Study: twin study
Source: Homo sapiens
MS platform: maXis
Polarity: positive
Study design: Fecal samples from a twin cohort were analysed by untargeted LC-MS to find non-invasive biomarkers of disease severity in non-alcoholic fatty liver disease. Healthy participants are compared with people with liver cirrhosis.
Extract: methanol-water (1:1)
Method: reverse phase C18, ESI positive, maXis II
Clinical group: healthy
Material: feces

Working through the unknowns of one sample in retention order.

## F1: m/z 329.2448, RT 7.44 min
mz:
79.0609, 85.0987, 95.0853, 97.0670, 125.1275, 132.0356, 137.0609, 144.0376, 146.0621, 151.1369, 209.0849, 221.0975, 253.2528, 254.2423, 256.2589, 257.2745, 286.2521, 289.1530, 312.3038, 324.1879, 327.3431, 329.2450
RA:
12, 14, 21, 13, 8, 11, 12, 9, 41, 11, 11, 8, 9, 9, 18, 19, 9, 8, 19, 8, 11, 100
The ion is C20H34NaO2+. Another ion of the same compound would help confirm this.

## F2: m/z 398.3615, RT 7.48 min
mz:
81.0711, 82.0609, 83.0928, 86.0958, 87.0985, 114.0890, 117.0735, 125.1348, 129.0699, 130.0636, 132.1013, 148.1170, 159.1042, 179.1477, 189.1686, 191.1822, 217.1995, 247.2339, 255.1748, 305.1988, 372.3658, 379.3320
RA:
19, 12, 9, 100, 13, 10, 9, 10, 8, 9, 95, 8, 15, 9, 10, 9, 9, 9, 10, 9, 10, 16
[M+H]+ of C24H47NO3; a weak lead is 4-methyl-2-(octadecanoylamino)pentanoic acid, CCCCCCCCCCCCCCCCCC(=O)NC(CC(C)C)C(=O)O or something close to it. Class: Carboxylic acids and derivatives. Confidence 0.58.
Chance of each structure for C24H47NO3 [M+H]+: 4-methyl-2-(octadecanoylamino)pentanoic acid, CCCCCCCCCCCCCCCCCC(=O)NC(CC(C)C)C(=O)O: 0.34; 2-(octadecanoylamino)hexanoic acid, CCCCCCCCCCCCCCCCCC(=O)NC(CCCC)C(=O)O: 0.05; not listed: 0.61
Fragment ions: 86.0958 C5H12N+; 129.0699 C10H9+; 132.1013 C6H14NO2+

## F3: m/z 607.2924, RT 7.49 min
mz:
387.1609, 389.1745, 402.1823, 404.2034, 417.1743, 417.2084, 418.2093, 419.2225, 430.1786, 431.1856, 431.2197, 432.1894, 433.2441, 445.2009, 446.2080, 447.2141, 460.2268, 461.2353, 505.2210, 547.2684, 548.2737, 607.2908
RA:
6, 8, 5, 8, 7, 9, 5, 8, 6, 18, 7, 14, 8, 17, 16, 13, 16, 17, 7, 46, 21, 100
Mass differences fit C2H4O2 to 547.2684, C6H10O4 to 461.2353. No confident formula. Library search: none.
